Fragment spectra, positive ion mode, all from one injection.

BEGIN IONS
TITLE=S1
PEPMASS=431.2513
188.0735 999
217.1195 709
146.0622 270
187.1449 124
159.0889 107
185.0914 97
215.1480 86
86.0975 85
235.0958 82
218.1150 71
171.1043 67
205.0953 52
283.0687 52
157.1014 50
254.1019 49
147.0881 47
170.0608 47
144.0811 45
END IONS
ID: The ion is C19H35N4O7+. A better scan would help confirm this. Elutes at 102 s.

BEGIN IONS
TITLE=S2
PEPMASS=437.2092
203.1062 999 C13H15O2+
136.0784 456
207.1201 183
188.0709 156 C11H10NO2+
190.0820 97 C6H12N3O4+
147.0573 90
209.1442 90
197.2430 83
204.1050 72
223.1520 72
212.0950 70
283.1226 68 C8H19N4O7+
86.0975 65 C5H12N+
189.0758 65
183.1629 63
186.0989 63
163.1179 61 C5H15N4O2+
197.1177 61 C11H17O3+
END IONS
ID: Ion C20H29N4O7+, likely [M+H]+ of C20H28N4O7; structure open. A better scan would help confirm this. (p = 0.78). Elutes at 107 s.
Chance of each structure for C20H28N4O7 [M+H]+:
- CC(NC(=O)C(N)Cc1ccc(O)cc1)C(=O)N1CCCC1C(=O)NC(CO)C(=O)O (in silico) (0.07)
- CC(N)C(=O)NC(Cc1ccc(O)cc1)C(=O)N1CCCC1C(=O)NC(CO)C(=O)O (in silico) (0.05)
- something else (0.88)

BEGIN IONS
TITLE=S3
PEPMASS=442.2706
230.1167 999 C14H16NO2+
188.0728 137 C11H10NO2+
213.0943 129
185.1681 107
70.0674 105
146.0646 99
231.1115 69
87.0585 68
130.0496 68 C5H8NO3+
197.1297 65 C10H17N2O2+
244.1303 60 C10H18N3O4+
86.0970 52 C5H12N+
229.1751 51
326.2046 50
181.0988 45 C9H13N2O2+
329.1501 42
END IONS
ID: Ion C20H36N5O6+, likely [M+H]+ of C20H35N5O6; structure open. (p = 0.80). Elutes at 108 s.
Chance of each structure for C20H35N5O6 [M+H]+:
- CCC(C)C(N)C(=O)NC(C(=O)N1CCCC1C(=O)NC(CC(N)=O)C(=O)O)C(C)C (in silico) (0.06)
- CC(C)CC(N)C(=O)NC(C(=O)N1CCCC1C(=O)NC(CC(N)=O)C(=O)O)C(C)C (in silico) (0.04)
- something else (0.90)

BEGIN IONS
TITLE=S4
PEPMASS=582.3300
129.1049 999
582.3314 827 precursor
215.1402 789 C10H19N2O3+
240.1331 620 C11H18N3O3+
216.1527 322
368.2016 312
130.1078 249
351.1655 214
564.3185 196 C26H42N7O7+
169.1428 193 C8H17N4+
222.1222 175
343.2369 172
325.2257 147
239.1594 144
244.1605 144
465.2540 137
229.1624 130
102.0581 126
END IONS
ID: Ion C26H44N7O8+, likely [M+H]+ of C26H43N7O8; structure open. A better scan would help confirm this. (p = 0.92). Elutes at 109 s.
Chance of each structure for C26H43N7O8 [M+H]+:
- CC(C)C(NC(=O)C1CCCN1C(=O)C(CCCCN)NC(=O)C(CCC(N)=O)NC(=O)C1CCC(=O)N1)C(=O)O (in silico) (0.15)
- something else (0.85)

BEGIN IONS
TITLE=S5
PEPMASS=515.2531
302.1344 999 C12H20N3O6+
186.1261 312 C13H16N+
155.0823 150 C7H11N2O2+
141.1026 137 C7H13N2O+
205.0826 124
303.1433 121
70.0664 118 C4H8N+
148.0649 89
127.0884 73 C6H11N2O+
240.1361 60
214.1238 59 C14H16NO+
173.0988 56
243.1208 54
207.1582 52
241.0952 47
317.1652 47 C9H25N4O8+
250.0243 45
158.0619 43
END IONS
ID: Ion C21H35N6O9+, likely [M+H]+ of C21H34N6O9; structure open. A better scan would help confirm this. (p = 0.70). Elutes at 110 s.
Chance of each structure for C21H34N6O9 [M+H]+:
- CC(C)C(NC(=O)C(N)CC(N)=O)C(=O)N1CCCC1C(=O)NCC(=O)NC(CCC(=O)O)C(=O)O (in silico) (0.13)
- something else (0.87)

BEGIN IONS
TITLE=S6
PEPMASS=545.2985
215.1396 999 C10H19N2O3+
230.1152 677
331.1593 190
213.0877 168
316.1868 164 C14H26N3O5+
119.0857 159 C9H11+
195.0794 152 C14H11O+
202.1181 125 C8H16N3O3+
231.1133 108 C13H15N2O2+
216.1418 90
199.1081 79 C9H15N2O3+
181.1010 67 C14H13+
186.0824 61
252.1014 60 C16H14NO2+
285.1548 60
317.1878 60
314.1393 57
298.1841 54
END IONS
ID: Ion C23H41N6O9+, likely [M+H]+ of C23H40N6O9; structure open. A better scan would help confirm this. (p = 0.85). Elutes at 114 s.
Chance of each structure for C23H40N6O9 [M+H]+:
- CC(C)C(NC(=O)C1CCCN1C(=O)C(NC(=O)C(CCC(N)=O)NC(=O)C(N)C(C)O)C(C)O)C(=O)O (in silico) (0.15)
- something else (0.85)

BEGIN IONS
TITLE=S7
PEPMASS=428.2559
244.1296 999 C10H18N3O4+
147.0786 620
227.1052 292
217.1187 255 C9H17N2O4+
314.1708 247 C14H24N3O5+
70.0673 199
157.1323 154
245.1318 148
218.1249 79
211.1184 73
225.1276 65 C16H17O+
183.1493 63 C10H19N2O+
110.0716 60 C5H8N3+
230.1525 60
134.0780 59
180.0708 59
130.0509 57 C5H8NO3+
142.1447 51
END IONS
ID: Ion C19H34N5O6+, likely [M+H]+ of C19H33N5O6; structure open. A better scan would help confirm this. (p = 0.75). Elutes at 115 s.
Chance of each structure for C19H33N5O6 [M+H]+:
- CCC(C)C(NC(=O)C(C)N)C(=O)N1CCCC1C(=O)NC(CCC(N)=O)C(=O)O (in silico) (0.09)
- CC(C)CC(NC(=O)C(C)N)C(=O)N1CCCC1C(=O)NC(CCC(N)=O)C(=O)O (in silico) (0.06)
- something else (0.85)

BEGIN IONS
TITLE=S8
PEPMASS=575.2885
217.1324 999 C13H17N2O+
331.1615 973
428.2137 820
245.1298 453
226.1184 407 C10H16N3O3+
234.1097 397
244.1291 328 C10H18N3O4+
429.2129 255
70.0620 235
216.1035 212 C13H14NO2+
342.1699 208
333.1865 199
430.2210 192
246.1324 185
247.1335 185 C15H19O3+
410.1999 185
118.0900 162
323.1727 162
END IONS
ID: Tentatively NC(=O)CCC(NC(=O)C1CCCN1C(=O)C1CCCN1C(=O)C(N)Cc1ccccc1)C(=O)NC(CO)C(=O)O or a related isomer (C27H38N6O8, [M+H]+). Class: Polypeptides. A better scan would help confirm this. (p = 0.63). Elutes at 117 s.
Chance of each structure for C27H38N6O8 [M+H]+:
- NC(=O)CCC(NC(=O)C1CCCN1C(=O)C1CCCN1C(=O)C(N)Cc1ccccc1)C(=O)NC(CO)C(=O)O (0.63)
- something else (0.37)

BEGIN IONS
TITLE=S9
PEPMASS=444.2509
231.0973 999 C9H15N2O5+
244.1311 897
230.1171 422 C14H16NO2+
227.1044 334
130.0524 221
147.0786 212
213.0934 204 C14H13O2+
300.1564 174
86.0983 168 C5H12N+
215.1322 160
245.1269 149 C9H17N4O4+
201.1294 138 C14H17O+
183.1398 121 C11H19O2+
220.0779 116 C15H10NO+
247.0499 116
148.0718 105 C4H10N3O3+
168.0969 105 C4H14N3O4+
116.0693 102
END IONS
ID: Ion C19H34N5O7+, likely [M+H]+ of C19H33N5O7; structure open. A better scan would help confirm this. (p = 0.81). Elutes at 117 s.
Chance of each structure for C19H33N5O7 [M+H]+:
- CC(C)C(NC(=O)C1CCCN1C(=O)C(NC(=O)C(N)CCC(N)=O)C(C)O)C(=O)O (in silico) (0.11)
- something else (0.89)

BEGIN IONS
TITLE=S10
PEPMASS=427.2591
217.1202 999
314.1736 635
183.1500 373 C10H19N2O+
211.1387 206 C6H19N4O4+
315.1745 204
245.1172 138
197.1326 119 C15H17+
215.1385 102 C10H19N2O3+
199.1148 97
316.1783 92
180.0929 90
337.7395 90
147.0909 85 C9H11N2+
229.1526 85 C11H21N2O3+
265.0905 85
231.0961 82 C9H15N2O5+
70.0673 80
154.0568 80
END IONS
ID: Ion C20H35N4O6+, likely [M+H]+ of C20H34N4O6; structure open. Class: Polypeptides. A better scan would help confirm this. (p = 0.84). Elutes at 118 s.
Chance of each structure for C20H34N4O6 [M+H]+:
- CCC(C)C(N)C(=O)N1CCCC1C(=O)N1CCCC1C(=O)NC(C(=O)O)C(C)O (in silico) (0.10)
- CC(C)CC(N)C(=O)N1CCCC1C(=O)N1CCCC1C(=O)NC(C(=O)O)C(C)O (in silico) (0.05)
- something else (0.85)

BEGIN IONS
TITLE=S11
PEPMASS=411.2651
213.1253 999
214.1254 155
171.1523 120
116.0745 85
244.1288 80 C10H18N3O4+
70.0673 66
END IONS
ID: Likely CC(C)C(N)C(=O)NC(C(=O)N1CCCC1C(=O)N1CCCC1C(=O)O)C(C)C or a close isomer (C20H34N4O5, [M+H]+). (p = 0.74). Elutes at 119 s.
Chance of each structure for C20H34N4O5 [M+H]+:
- CC(C)C(N)C(=O)NC(C(=O)N1CCCC1C(=O)N1CCCC1C(=O)O)C(C)C (0.74)
- something else (0.26)

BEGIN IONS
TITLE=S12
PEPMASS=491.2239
229.1577 999 C16H21O+
182.0437 686 C8H8NO4+
341.1845 447
171.0771 395 C7H11N2O3+
244.1294 282 C10H18N3O4+
183.1490 253 C10H19N2O+
245.1287 207 C14H17N2O2+
217.1364 176 C10H21N2OS+
147.0818 165 C10H11O+
263.0706 154
246.0393 150
70.0674 127
230.1555 127
342.1815 124
343.1879 102
261.1269 100
154.0547 99 C4H12NO3S+
243.1285 89
END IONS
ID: Ion C20H35N4O8S+, likely [M+H]+ of C20H34N4O8S; structure open. A better scan would help confirm this. (p = 0.84). Elutes at 121 s.

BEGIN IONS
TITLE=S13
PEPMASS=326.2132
213.1260 999 C15H17O+
70.0666 260 C4H8N+
190.0325 103
116.0741 87
229.1561 85 C16H21O+
86.0966 82 C5H12N+
98.0608 80 C5H8NO+
214.1264 79
215.1445 49 C15H19O+
183.1536 48
END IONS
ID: Ion formula probably C21H28NO2+. A better scan would help confirm this. (p = 0.75). Elutes at 122 s.

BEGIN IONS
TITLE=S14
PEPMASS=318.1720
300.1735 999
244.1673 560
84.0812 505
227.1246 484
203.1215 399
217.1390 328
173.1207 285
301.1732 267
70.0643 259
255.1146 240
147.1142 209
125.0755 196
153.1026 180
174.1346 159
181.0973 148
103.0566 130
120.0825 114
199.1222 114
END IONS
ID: Ion formula probably C18H24NO4+. A better scan would help confirm this. Much of the strong signal is not assigned to this ion. Elutes at 123 s.

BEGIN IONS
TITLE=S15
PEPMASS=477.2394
229.1572 999
214.0544 336 C9H12NO3S+
168.0648 276 C8H10NO3+
249.0911 271
237.1238 196 C12H17N2O3+
151.0645 172
157.0992 172
378.1263 116
376.2030 106
86.0978 100 C5H12N+
150.0614 98
230.1485 97 C10H20N3O3+
197.1272 93 C10H17N2O2+
141.0678 84
216.0966 83 C8H14N3O4+
183.1548 70
244.1274 67 C10H18N3O4+
466.5362 67
END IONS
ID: Ion C20H37N4O7S+, likely [M+H]+ of C20H36N4O7S; structure open. A better scan would help confirm this. (p = 0.83). Elutes at 123 s.
Chance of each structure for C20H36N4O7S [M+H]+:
- CCC(C)C(NC(=O)C1CCCN1C(=O)C(CCS(C)=O)NC(=O)C(N)C(C)O)C(=O)O (in silico) (0.07)
- CC(C)CC(NC(=O)C1CCCN1C(=O)C(CCS(C)=O)NC(=O)C(N)C(C)O)C(=O)O (in silico) (0.03)
- something else (0.90)

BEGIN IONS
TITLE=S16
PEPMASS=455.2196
215.1421 999 C15H19O+
169.1389 102
216.1437 102
211.1404 93 C6H19N4O4+
195.0805 72 C14H11O+
181.1000 69 C14H13+
167.0850 49 C13H11+
102.0581 47
197.1306 44
70.0653 41 C4H8N+
196.0813 40 C6H14NO6+
198.1306 40
END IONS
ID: Ion C20H31N4O8+, likely [M+H]+ of C20H30N4O8; structure open. A better scan would help confirm this. (p = 0.72). Elutes at 125 s.
Chance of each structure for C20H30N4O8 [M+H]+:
- CC(C)C(NC(=O)C1CCCN1C(=O)C(CCC(=O)O)NC(=O)C1CCC(=O)N1)C(=O)O (in silico) (0.11)
- something else (0.89)

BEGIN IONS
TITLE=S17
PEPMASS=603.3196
244.1310 999
197.1299 249 C10H17N2O2+
147.0762 136 C5H11N2O3+
245.1331 118
407.1942 108
169.1329 102 C9H17N2O+
136.0783 91
360.1862 90 C14H26N5O6+
603.3129 76 precursor
233.1303 72
70.0673 60
227.1063 59
198.1306 58
261.1269 56 C19H17O+
504.2363 56 C25H34N3O8+
215.1414 49
126.0539 47 C6H8NO2+
END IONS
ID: Likely CC(C)C(N)C(=O)N1CCCC1C(=O)NC(Cc1ccc(O)cc1)C(=O)N1CCCC1C(=O)NC(CCC(N)=O)C(=O)O or a close isomer (C29H42N6O8, [M+H]+). (p = 0.76). Elutes at 125 s.
Chance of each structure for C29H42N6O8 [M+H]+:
- CC(C)C(N)C(=O)N1CCCC1C(=O)NC(Cc1ccc(O)cc1)C(=O)N1CCCC1C(=O)NC(CCC(N)=O)C(=O)O (0.76)
- something else (0.24)

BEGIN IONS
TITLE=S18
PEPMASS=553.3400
244.1310 999
211.1439 229 C11H19N2O2+
183.1528 147
212.1090 121 C14H14NO+
245.1312 105
147.0815 102 C10H11O+
227.1013 59
197.1260 48 C5H17N4O4+
END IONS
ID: Tentatively CC(C)CC(N)C(=O)N1CCCC1C(=O)NC(C(=O)N1CCCC1C(=O)NC(CCC(N)=O)C(=O)O)C(C)C or a related isomer (C26H44N6O7, [M+H]+). (p = 0.51). Elutes at 129 s.
Chance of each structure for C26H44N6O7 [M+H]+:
- CC(C)CC(N)C(=O)N1CCCC1C(=O)NC(C(=O)N1CCCC1C(=O)NC(CCC(N)=O)C(=O)O)C(C)C (0.51)
- CCC(C)C(N)C(=O)N1CCCC1C(=O)NC(C(=O)N1CCCC1C(=O)NC(CCC(N)=O)C(=O)O)C(C)C (in silico) (0.07)
- something else (0.42)

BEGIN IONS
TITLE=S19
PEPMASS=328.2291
229.1561 999 C16H21O+
215.1404 352
70.0654 306 C4H8N+
230.1586 280
183.1490 245
208.1068 228
213.1252 199 C15H17O+
322.1836 120
276.1763 84 C20H22N+
86.0975 75 C5H12N+
216.1385 65 C14H18NO+
116.0760 57
181.0952 56
190.0323 52
255.1497 52
252.1449 47
84.0809 46 C5H10N+
166.0617 46
END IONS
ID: Ion formula probably C21H30NO2+. This spectrum alone may not be enough to confirm it. (p = 0.65). Elutes at 131 s.
Chance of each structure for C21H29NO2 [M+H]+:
- 1-hydroxy-3-methyl-2-[(E)-undec-2-enyl]quinolin-4-one, CCCCCCCCC=CCc1c(C)c(=O)c2ccccc2n1O (0.06)
- CCCCCCC=CCCCCc1cc(O)c2ccccc2[n+]1[O-] (in silico) (0.06)
- something else (0.88)

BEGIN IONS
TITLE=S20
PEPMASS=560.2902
245.1166 999 C15H17O3+
246.1196 452
217.1268 253
169.0981 207 C8H13N2O2+
316.1603 204
203.1089 181 C13H15O2+
244.1404 167 C9H18N5O3+
231.1022 158 C14H15O3+
254.1328 147 C8H20N3O6+
301.1400 141
211.1494 121 C16H19+
229.1231 115 C15H17O2+
263.1429 115 C19H19O+
110.0783 112
248.0348 109
412.2182 107
141.1039 104 C7H13N2O+
213.0803 101
END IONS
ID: Ion C24H42N5O10+, likely [M+H]+ of C24H41N5O10; structure open. A better scan would help confirm this. (p = 0.92). Elutes at 134 s.
Chance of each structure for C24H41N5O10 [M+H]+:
- CCC(C)C(NC(=O)C(CCC(=O)O)NC(=O)C(N)C(C)O)C(=O)N1CCCC1C(=O)NC(C(=O)O)C(C)O (in silico) (0.11)
- CC(C)CC(NC(=O)C(CCC(=O)O)NC(=O)C(N)C(C)O)C(=O)N1CCCC1C(=O)NC(C(=O)O)C(C)O (in silico) (0.07)
- something else (0.82)

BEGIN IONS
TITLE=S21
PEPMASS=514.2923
415.2191 999 C18H31N4O7+
284.1237 986 C12H18N3O5+
229.1571 479
243.1377 304 C16H19O2+
155.0884 255
197.1308 245
261.1512 203
416.2179 178
256.1344 175 C16H18NO2+
198.1346 147 C8H16N5O+
385.1437 147
203.1065 144 C13H15O2+
296.7977 139
285.1255 136
351.1894 136
318.1647 134
187.0708 131 C7H11N2O4+
156.0887 129 C5H10N5O+
END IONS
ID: Ion C23H40N5O8+, likely [M+H]+ of C23H39N5O8; structure open. A better scan would help confirm this. (p = 0.90). Elutes at 134 s.

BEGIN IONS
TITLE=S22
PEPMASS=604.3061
326.1722 999
261.1260 848
227.1049 789
489.2333 786 C24H33N4O7+
233.1308 632
169.1351 563 C9H17N2O+
360.1933 404
197.1308 325
136.0777 258
441.2357 211
490.2360 186
229.1212 166 C15H17O2+
262.1282 147
245.1163 143 C15H17O3+
461.2384 128
228.1074 122
116.0730 97
342.1786 97
END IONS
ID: Tentatively beta-casochemotide-1, CC(C)C(NC(=O)C1CCCN1C(=O)C(N)Cc1ccc(O)cc1)C(=O)NC(CCC(=O)O)C(=O)N1CCCC1C(=O)O or a related isomer (C29H41N5O9, [M+H]+). A better scan would help confirm this. (p = 0.50). Elutes at 137 s.
Chance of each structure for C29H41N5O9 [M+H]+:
- beta-casochemotide-1, CC(C)C(NC(=O)C1CCCN1C(=O)C(N)Cc1ccc(O)cc1)C(=O)NC(CCC(=O)O)C(=O)N1CCCC1C(=O)O (0.37)
- something else (0.63)

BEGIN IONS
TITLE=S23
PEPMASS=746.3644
244.1672 999
746.3572 565 precursor
217.1351 541
682.3572 408
683.3553 316
259.0788 225
488.2905 175
226.1571 168
167.0860 138
292.1385 129
242.1554 107
195.0773 105 C9H11N2O3+
229.1545 98 C11H21N2O3+
356.1287 93
245.1516 88
218.1392 77
376.1698 77
171.1186 74
END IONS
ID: Ion formula probably C35H52N7O9S+. A better scan would help confirm this. (p = 0.70). Elutes at 140 s.
Chance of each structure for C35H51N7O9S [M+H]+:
- CS(=O)CCC(NC(=O)C1CCC(=O)N1)C(=O)N1CCCC1C(=O)NC(Cc1ccccc1)C(=O)N1CCCC1C(=O)NC(CCCCN)C(=O)O (in silico) (0.12)
- something else (0.88)

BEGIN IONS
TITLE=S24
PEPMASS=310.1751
244.1683 999 C11H22N3O3+
217.1355 780 C13H17N2O+
226.1557 456 C11H20N3O2+
147.1134 431 C6H15N2O2+
104.0551 374
120.0833 300
129.1038 216 C6H13N2O+
227.1395 199 C11H19N2O3+
300.1746 199
70.0679 181
84.0805 163 C5H10N+
218.1358 161
209.1350 146
301.1825 122
201.1021 102 C12H13N2O+
130.0978 100 C5H12N3O+
181.0991 92
245.1596 89
END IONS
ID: Ion formula probably C15H24N3O4+. This spectrum alone may not be enough to confirm it. (p = 0.64). Elutes at 141 s.
Chance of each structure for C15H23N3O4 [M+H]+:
- Pro-Pro-Pro, O=C(O)C1CCCN1C(=O)C1CCCN1C(=O)C1CCCN1 (0.35)
- something else (0.65)

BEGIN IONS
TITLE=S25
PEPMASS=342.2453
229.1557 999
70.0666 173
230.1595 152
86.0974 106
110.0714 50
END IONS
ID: Ion formula probably C22H32NO2+. A better scan would help confirm this. Much of the strong signal is not assigned to this ion. Elutes at 144 s.

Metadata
Organism: Pseudomonas aeruginosa
MS platform: microTOF LC
Sample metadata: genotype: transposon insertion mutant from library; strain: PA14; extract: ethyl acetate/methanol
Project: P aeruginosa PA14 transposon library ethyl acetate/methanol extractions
Tags: proteomics
Repository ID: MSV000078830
